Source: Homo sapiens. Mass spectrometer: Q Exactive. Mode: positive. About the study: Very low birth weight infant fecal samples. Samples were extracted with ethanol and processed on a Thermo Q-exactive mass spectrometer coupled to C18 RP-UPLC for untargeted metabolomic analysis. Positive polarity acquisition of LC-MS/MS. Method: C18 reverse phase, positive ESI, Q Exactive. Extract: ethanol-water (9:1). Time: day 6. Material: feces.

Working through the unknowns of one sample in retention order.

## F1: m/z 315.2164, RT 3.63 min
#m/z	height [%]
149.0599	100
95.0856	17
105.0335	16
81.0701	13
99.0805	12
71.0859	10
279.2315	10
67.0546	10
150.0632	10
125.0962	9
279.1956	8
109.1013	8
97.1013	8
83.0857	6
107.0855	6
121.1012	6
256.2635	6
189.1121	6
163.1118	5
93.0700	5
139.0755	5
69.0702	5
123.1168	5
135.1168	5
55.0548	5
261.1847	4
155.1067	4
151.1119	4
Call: C17H31O5+; most likely C17H30O5 as [M+H]+. No structure assigned.
Fragment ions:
  55.0548 C4H7+
  67.0546 C5H7+
  69.0702 C5H9+
  71.0859 C5H11+
  81.0701 C6H9+
  83.0857 C6H11+
  93.0700 C7H9+
  95.0856 C7H11+
  97.1013 C7H13+
  99.0805 C6H11O+
  105.0335 C7H5O+
  107.0855 C8H11+
  109.1013 C8H13+
  121.1012 C9H13+ loss of C8H18O5
  123.1168 C9H15+ loss of C8H16O5
  125.0962 C8H13O+ loss of C9H18O4
  135.1168 C10H15+ loss of C7H16O5
  139.0755 C8H11O2+ loss of C9H20O3
  149.0599 C9H9O2+ loss of C8H22O3
  163.1118 C11H15O+ loss of C6H16O4
  189.1121 C9H17O4+ loss of C8H14O
  261.1847 C17H25O2+ loss of 3 H2O
  279.1956 C17H27O3+ loss of 2 H2O

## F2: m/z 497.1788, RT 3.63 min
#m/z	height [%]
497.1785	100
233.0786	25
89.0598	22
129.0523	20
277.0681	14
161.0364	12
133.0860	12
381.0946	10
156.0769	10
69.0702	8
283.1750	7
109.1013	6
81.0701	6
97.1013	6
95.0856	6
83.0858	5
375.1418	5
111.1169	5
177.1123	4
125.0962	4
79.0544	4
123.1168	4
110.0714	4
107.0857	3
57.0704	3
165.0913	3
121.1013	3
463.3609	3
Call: C25H30NaO9+; most likely C25H30O9 as [M+Na]+. No structure assigned. This scan alone may not settle the call.
Fragment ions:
  57.0704 C4H9+
  69.0702 C5H9+
  79.0544 C6H7+
  81.0701 C6H9+
  83.0858 C6H11+
  89.0598 C4H9O2+
  95.0856 C7H11+
  97.1013 C7H13+
  107.0857 C8H11+
  109.1013 C8H13+
  111.1169 C8H15+
  121.1013 C9H13+
  123.1168 C9H15+
  125.0962 C8H13O+
  129.0523 C4H10NaO3+
  133.0860 C6H13O3+
  165.0913 C10H13O2+
  177.1123 C8H17O4+
  233.0786 C11H14NaO4+
  277.0681 C12H14NaO6+
  375.1418 C18H24NaO7+ loss of C7H6O2
  381.0946 C19H18NaO7+ loss of C6H12O2
  497.1785 C25H30NaO9+ (precursor)

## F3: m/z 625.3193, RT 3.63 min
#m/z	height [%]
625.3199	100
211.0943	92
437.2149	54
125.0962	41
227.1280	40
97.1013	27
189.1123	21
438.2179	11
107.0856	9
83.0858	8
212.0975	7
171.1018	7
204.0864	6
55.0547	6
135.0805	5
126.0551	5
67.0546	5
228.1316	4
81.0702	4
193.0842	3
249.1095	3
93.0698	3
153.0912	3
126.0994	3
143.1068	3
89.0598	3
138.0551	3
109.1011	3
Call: Ion formula probably C30H50NaO12+.
Fragment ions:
  55.0547 C4H7+
  67.0546 C5H7+
  81.0702 C6H9+
  83.0858 C6H11+
  97.1013 C7H13+
  107.0856 C8H11+
  125.0962 C8H13O+
  135.0805 C9H11O+
  171.1018 C9H15O3+
  189.1123 C9H17O4+
  211.0943 C9H16NaO4+
  227.1280 C12H19O4+
  625.3199 C30H50NaO12+ (precursor)

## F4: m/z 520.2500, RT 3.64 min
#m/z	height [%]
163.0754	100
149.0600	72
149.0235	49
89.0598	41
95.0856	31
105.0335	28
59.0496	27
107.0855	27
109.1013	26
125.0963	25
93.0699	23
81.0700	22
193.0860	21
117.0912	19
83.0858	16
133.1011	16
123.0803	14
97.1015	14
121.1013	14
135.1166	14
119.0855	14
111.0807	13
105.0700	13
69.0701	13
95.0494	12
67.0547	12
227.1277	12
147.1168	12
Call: Ion formula probably C27H38NO9+.
Fragment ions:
  59.0496 C3H7O+
  67.0547 C5H7+
  69.0701 C5H9+
  81.0700 C6H9+
  83.0858 C6H11+
  89.0598 C4H9O2+
  93.0699 C7H9+
  95.0494 C6H7O+
  95.0856 C7H11+
  97.1015 C7H13+
  105.0335 C7H5O+
  105.0700 C8H9+
  107.0855 C8H11+
  109.1013 C8H13+
  111.0807 C7H11O+
  117.0912 C6H13O2+
  119.0855 C9H11+
  121.1013 C9H13+
  123.0803 C8H11O+
  125.0963 C8H13O+
  133.1011 C10H13+
  135.1166 C10H15+
  147.1168 C11H15+
  149.0235 C8H5O3+
  149.0600 C9H9O2+
  163.0754 C10H11O2+
  193.0860 C11H13O3+
  227.1277 C12H19O4+

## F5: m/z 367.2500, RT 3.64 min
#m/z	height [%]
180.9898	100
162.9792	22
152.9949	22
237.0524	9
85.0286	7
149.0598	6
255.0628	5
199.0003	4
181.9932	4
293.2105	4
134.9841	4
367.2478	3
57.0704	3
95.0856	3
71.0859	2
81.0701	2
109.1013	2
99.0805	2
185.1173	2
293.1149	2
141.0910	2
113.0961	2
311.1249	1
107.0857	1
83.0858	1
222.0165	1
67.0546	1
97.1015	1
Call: Ion formula probably C21H35O5+. This scan alone may not settle the call. Much of the strong signal is not assigned to this ion.

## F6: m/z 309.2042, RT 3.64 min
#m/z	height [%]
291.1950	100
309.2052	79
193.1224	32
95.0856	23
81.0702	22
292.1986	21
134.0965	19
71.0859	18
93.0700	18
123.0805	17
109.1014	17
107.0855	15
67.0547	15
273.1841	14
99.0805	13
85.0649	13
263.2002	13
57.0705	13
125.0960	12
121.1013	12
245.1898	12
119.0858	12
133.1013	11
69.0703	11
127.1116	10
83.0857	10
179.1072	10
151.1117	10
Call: Tentatively the lipid FA 18:4;O2 (C18H28O4, [M+H]+).
Fragment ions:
  57.0705 C4H9+
  67.0547 C5H7+
  69.0703 C5H9+
  71.0859 C5H11+
  81.0702 C6H9+
  83.0857 C6H11+
  85.0649 C5H9O+
  93.0700 C7H9+
  95.0856 C7H11+
  99.0805 C6H11O+
  107.0855 C8H11+
  109.1014 C8H13+
  119.0858 C9H11+ loss of C9H18O4
  121.1013 C9H13+ loss of C9H16O4
  123.0805 C8H11O+ loss of C10H18O3
  125.0960 C8H13O+ loss of C10H16O3
  127.1116 C8H15O+ loss of C10H14O3
  133.1013 C10H13+ loss of C8H16O4
  151.1117 C10H15O+ loss of C8H14O3
  179.1072 C11H15O2+ loss of C7H14O2
  193.1224 C12H17O2+ loss of C6H12O2
  245.1898 C17H25O+ loss of CH2O2 + H2O
  263.2002 C17H27O2+ loss of CH2O2
  273.1841 C18H25O2+ loss of 2 H2O
  291.1950 C18H27O3+ loss of H2O
  309.2052 C18H29O4+ (precursor)

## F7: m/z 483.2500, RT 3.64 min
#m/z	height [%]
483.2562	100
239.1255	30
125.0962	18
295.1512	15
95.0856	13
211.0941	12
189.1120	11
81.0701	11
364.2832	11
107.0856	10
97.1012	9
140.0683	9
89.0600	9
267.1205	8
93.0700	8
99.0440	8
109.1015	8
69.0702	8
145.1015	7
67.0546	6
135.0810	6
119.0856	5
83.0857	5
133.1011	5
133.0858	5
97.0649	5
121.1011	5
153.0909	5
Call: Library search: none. No confident formula. Small ions: 145.1015 C11H13+, 135.0810 C9H11O+, 133.1011 C10H13+, 125.0962 C8H13O+, 121.1011 C9H13+, 119.0856 C9H11+, 109.1015 C8H13+, 107.0856 C8H11+, 97.1012 C7H13+, 97.0649 C6H9O+, 95.0856 C7H11+, 93.0700 C7H9+, 89.0600 C4H9O2+, 83.0857 C6H11+, 81.0701 C6H9+, 69.0702 C5H9+, 67.0546 C5H7+. Possible markers: 89.0600 (polyethylene glycol unit).

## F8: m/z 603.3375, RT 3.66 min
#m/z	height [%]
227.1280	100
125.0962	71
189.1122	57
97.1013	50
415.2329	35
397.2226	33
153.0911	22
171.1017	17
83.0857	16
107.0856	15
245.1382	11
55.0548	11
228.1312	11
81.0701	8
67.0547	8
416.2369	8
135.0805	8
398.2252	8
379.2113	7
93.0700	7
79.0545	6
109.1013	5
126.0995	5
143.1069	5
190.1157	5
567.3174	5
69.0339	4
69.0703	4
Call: Ion formula probably C30H51O12+.
Fragment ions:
  55.0548 C4H7+
  67.0547 C5H7+
  69.0339 C4H5O+
  69.0703 C5H9+
  79.0545 C6H7+
  81.0701 C6H9+
  83.0857 C6H11+
  93.0700 C7H9+
  97.1013 C7H13+
  107.0856 C8H11+
  109.1013 C8H13+
  125.0962 C8H13O+
  135.0805 C9H11O+
  143.1069 C8H15O2+
  153.0911 C9H13O2+
  171.1017 C9H15O3+
  189.1122 C9H17O4+
  227.1280 C12H19O4+
  245.1382 C12H21O5+
  379.2113 C21H31O6+
  397.2226 C21H33O7+
  415.2329 C21H35O8+ loss of C9H16O4
  567.3174 C30H47O10+ loss of 2 H2O

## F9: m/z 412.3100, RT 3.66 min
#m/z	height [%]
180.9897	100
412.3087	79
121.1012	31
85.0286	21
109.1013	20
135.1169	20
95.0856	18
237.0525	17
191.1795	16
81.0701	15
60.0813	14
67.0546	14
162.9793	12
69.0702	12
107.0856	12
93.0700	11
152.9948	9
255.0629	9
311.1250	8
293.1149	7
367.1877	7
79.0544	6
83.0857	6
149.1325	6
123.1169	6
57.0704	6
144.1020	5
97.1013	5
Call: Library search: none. No confident formula. Small ions: 149.1325 C11H17+, 144.1020 C7H14NO2+, 135.1169 C10H15+, 123.1169 C9H15+, 121.1012 C9H13+, 109.1013 C8H13+, 107.0856 C8H11+, 97.1013 C7H13+, 95.0856 C7H11+, 93.0700 C7H9+, 85.0286 C4H5O2+, 83.0857 C6H11+, 81.0701 C6H9+, 79.0544 C6H7+, 69.0702 C5H9+, 67.0546 C5H7+, 60.0813 C3H10N+, 57.0704 C4H9+. Possible markers: 85.0286 (the acylcarnitine marker).

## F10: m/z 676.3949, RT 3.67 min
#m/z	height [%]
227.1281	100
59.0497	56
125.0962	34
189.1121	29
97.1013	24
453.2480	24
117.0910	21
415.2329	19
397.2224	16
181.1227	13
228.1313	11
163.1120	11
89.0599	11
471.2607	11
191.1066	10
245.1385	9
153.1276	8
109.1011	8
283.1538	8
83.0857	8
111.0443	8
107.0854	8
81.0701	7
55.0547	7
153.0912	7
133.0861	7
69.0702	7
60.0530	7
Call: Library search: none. No confident formula. Small ions: 163.1120 C11H15O+, 153.1276 C10H17O+, 133.0861 C6H13O3+, 125.0962 C8H13O+, 111.0443 C6H7O2+, 109.1011 C8H13+, 107.0854 C8H11+, 97.1013 C7H13+, 89.0599 C4H9O2+, 83.0857 C6H11+, 81.0701 C6H9+, 69.0702 C5H9+, 59.0497 C3H7O+, 55.0547 C4H7+.

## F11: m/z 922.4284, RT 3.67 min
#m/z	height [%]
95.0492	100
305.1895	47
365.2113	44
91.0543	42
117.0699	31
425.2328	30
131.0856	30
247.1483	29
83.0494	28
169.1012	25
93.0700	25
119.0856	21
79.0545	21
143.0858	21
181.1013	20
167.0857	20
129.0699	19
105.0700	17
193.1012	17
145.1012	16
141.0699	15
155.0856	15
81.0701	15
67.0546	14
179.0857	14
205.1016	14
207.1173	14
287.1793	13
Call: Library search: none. No confident formula. Small ions: 169.1012 C13H13+, 155.0856 C12H11+, 145.1012 C11H13+, 143.0858 C11H11+, 141.0699 C11H9+, 131.0856 C10H11+, 129.0699 C10H9+, 119.0856 C9H11+, 117.0699 C9H9+, 105.0700 C8H9+, 95.0492 C6H7O+, 93.0700 C7H9+, 91.0543 C7H7+, 83.0494 C5H7O+, 81.0701 C6H9+, 79.0545 C6H7+, 67.0546 C5H7+. Possible markers: 91.0543 (benzyl or tropylium).

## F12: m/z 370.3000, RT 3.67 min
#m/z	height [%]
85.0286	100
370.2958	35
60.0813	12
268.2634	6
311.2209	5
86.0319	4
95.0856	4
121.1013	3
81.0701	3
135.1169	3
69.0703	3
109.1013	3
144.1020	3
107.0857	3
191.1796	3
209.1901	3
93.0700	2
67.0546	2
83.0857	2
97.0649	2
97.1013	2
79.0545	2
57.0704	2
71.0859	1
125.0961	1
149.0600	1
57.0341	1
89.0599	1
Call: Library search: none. No confident formula. Small ions: 85.0286 C4H5O2+, 60.0813 C3H10N+. Possible markers: 85.0286 (the acylcarnitine marker).

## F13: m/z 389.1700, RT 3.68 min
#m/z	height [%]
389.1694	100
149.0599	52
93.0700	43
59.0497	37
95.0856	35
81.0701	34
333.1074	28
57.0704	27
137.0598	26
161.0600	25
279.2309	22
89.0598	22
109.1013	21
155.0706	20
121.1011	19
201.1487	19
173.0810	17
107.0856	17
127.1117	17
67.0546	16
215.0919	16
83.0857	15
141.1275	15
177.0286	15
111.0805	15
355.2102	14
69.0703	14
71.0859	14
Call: C16H31NaO7P+; most likely C16H31O7P as [M+Na]+. No structure assigned. This scan alone may not settle the call.
Fragment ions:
  57.0704 C4H9+
  59.0497 C3H7O+
  67.0546 C5H7+
  69.0703 C5H9+
  71.0859 C5H11+
  81.0701 C6H9+
  83.0857 C6H11+
  89.0598 C4H9O2+
  93.0700 C7H9+
  95.0856 C7H11+
  107.0856 C8H11+
  109.1013 C8H13+
  111.0805 C7H11O+
  121.1011 C9H13+
  127.1117 C8H15O+
  137.0598 C8H9O2+
  141.1275 C9H17O+
  149.0599 C9H9O2+
  155.0706 C8H11O3+
  161.0600 C10H9O2+
  173.0810 C8H13O4+
  177.0286 C4H11NaO4P+
  201.1487 C11H21O3+ loss of C5H10NaO4P
  333.1074 C12H23NaO7P+ loss of C4H8
  389.1694 C16H31NaO7P+ (precursor)

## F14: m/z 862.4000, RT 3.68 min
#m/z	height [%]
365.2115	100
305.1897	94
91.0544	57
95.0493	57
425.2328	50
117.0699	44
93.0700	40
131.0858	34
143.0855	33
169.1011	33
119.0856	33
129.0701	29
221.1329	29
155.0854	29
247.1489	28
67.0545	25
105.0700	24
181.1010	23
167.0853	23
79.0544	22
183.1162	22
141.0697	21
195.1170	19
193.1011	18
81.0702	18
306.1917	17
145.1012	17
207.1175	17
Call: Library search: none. No confident formula. Small ions: 169.1011 C13H13+, 155.0854 C12H11+, 145.1012 C11H13+, 143.0855 C11H11+, 141.0697 C11H9+, 131.0858 C10H11+, 129.0701 C10H9+, 119.0856 C9H11+, 117.0699 C9H9+, 105.0700 C8H9+, 95.0493 C6H7O+, 93.0700 C7H9+, 91.0544 C7H7+, 81.0702 C6H9+, 79.0544 C6H7+, 67.0545 C5H7+. Possible markers: 91.0544 (benzyl or tropylium).

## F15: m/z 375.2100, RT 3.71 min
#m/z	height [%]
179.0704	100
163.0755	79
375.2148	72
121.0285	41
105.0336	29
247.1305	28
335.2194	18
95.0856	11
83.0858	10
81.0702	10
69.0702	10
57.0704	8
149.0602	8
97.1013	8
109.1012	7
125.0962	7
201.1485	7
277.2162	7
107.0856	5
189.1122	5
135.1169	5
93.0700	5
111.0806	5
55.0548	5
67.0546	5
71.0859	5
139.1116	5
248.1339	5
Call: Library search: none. No confident formula. Small ions: 135.1169 C10H15+, 125.0962 C8H13O+, 111.0806 C7H11O+, 109.1012 C8H13+, 107.0856 C8H11+, 97.1013 C7H13+, 95.0856 C7H11+, 93.0700 C7H9+, 83.0858 C6H11+, 81.0702 C6H9+, 69.0702 C5H9+, 57.0704 C4H9+.

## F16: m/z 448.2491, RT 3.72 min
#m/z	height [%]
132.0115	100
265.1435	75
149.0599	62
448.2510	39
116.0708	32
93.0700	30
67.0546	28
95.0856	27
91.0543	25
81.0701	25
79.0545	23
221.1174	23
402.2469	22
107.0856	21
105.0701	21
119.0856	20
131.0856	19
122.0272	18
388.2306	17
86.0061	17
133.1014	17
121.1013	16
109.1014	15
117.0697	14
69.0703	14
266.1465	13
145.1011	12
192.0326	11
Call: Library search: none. Candidate ion formulas, none certain: C25H38NO4S+ (100% of fragment height). Small ions: 145.1011 C11H13+, 133.1014 C10H13+, 131.0856 C10H11+, 121.1013 C9H13+, 119.0856 C9H11+, 117.0697 C9H9+, 116.0708 C5H10NO2+, 109.1014 C8H13+, 107.0856 C8H11+, 105.0701 C8H9+, 95.0856 C7H11+, 93.0700 C7H9+, 91.0543 C7H7+, 81.0701 C6H9+, 79.0545 C6H7+, 69.0703 C5H9+, 67.0546 C5H7+. Possible markers: 91.0543 (benzyl or tropylium).

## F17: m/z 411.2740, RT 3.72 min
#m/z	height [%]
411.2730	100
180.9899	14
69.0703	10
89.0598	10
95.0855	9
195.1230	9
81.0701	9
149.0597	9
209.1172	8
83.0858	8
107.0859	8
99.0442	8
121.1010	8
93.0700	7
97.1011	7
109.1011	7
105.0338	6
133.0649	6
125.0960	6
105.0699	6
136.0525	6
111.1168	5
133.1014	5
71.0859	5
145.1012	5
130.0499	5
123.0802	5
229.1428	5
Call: C23H39O6+; most likely C23H38O6 as [M+H]+. No structure assigned. This scan alone may not settle the call.
Fragment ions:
  69.0703 C5H9+
  71.0859 C5H11+
  81.0701 C6H9+
  83.0858 C6H11+
  93.0700 C7H9+
  95.0855 C7H11+
  97.1011 C7H13+
  99.0442 C5H7O2+
  105.0338 C7H5O+
  105.0699 C8H9+
  107.0859 C8H11+
  109.1011 C8H13+
  111.1168 C8H15+
  121.1010 C9H13+
  123.0802 C8H11O+
  125.0960 C8H13O+
  133.0649 C9H9O+
  133.1014 C10H13+
  136.0525 C8H8O2+•
  145.1012 C11H13+
  149.0597 C9H9O2+
  195.1230 C8H19O5+
  209.1172 C12H17O3+
  229.1428 C12H21O4+ loss of C11H18O2
  411.2730 C23H39O6+ (precursor)

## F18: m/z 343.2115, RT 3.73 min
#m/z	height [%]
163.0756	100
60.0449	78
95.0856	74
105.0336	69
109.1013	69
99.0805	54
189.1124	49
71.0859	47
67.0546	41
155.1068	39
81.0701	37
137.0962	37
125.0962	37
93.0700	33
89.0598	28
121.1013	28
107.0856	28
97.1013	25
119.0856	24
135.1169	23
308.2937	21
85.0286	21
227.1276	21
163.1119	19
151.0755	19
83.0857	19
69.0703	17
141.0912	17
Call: C18H31O6+; most likely C18H30O6 as [M+H]+. No structure assigned.
Fragment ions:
  67.0546 C5H7+
  69.0703 C5H9+
  71.0859 C5H11+
  81.0701 C6H9+
  83.0857 C6H11+
  85.0286 C4H5O2+
  89.0598 C4H9O2+
  93.0700 C7H9+
  95.0856 C7H11+
  97.1013 C7H13+
  99.0805 C6H11O+
  105.0336 C7H5O+
  107.0856 C8H11+
  109.1013 C8H13+
  119.0856 C9H11+
  121.1013 C9H13+
  125.0962 C8H13O+
  135.1169 C10H15+
  137.0962 C9H13O+
  141.0912 C8H13O2+
  151.0755 C9H11O2+ loss of C9H20O4
  155.1068 C9H15O2+ loss of C9H16O4
  163.0756 C10H11O2+ loss of C8H20O4
  163.1119 C11H15O+ loss of C7H16O5
  189.1124 C9H17O4+ loss of C9H14O2
  227.1276 C12H19O4+ loss of C6H12O2

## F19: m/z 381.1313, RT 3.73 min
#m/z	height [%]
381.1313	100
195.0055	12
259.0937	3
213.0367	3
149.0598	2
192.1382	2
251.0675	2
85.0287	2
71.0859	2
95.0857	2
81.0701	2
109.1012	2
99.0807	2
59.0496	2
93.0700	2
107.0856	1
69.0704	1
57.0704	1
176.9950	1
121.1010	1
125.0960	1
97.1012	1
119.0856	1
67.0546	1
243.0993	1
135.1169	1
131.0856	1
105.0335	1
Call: C20H22NaO6+; most likely C20H22O6 as [M+Na]+. No structure assigned.
Ranked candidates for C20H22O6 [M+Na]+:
  Triethylene glycol dibenzoate, O=C(OCCOCCOCCOC(=O)c1ccccc1)c1ccccc1: 25%
  O=Cc1ccccc1OCCOCCOCCOc1ccccc1C=O: 3%
  other: 72%
Fragment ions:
  57.0704 C4H9+
  59.0496 C3H7O+
  67.0546 C5H7+
  69.0704 C5H9+
  71.0859 C5H11+
  81.0701 C6H9+
  85.0287 C4H5O2+
  93.0700 C7H9+
  95.0857 C7H11+
  97.1012 C7H13+
  99.0807 C6H11O+
  105.0335 C7H5O+
  107.0856 C8H11+
  109.1012 C8H13+
  119.0856 C9H11+
  121.1010 C9H13+
  125.0960 C8H13O+
  131.0856 C10H11+
  135.1169 C10H15+
  149.0598 C9H9O2+
  213.0367 C7H10NaO6+ loss of C13H12
  243.0993 C13H16NaO3+ loss of C7H6O3
  251.0675 C14H12NaO3+ loss of C6H10O3
  259.0937 C13H16NaO4+ loss of C7H6O2
  381.1313 C20H22NaO6+ (precursor)
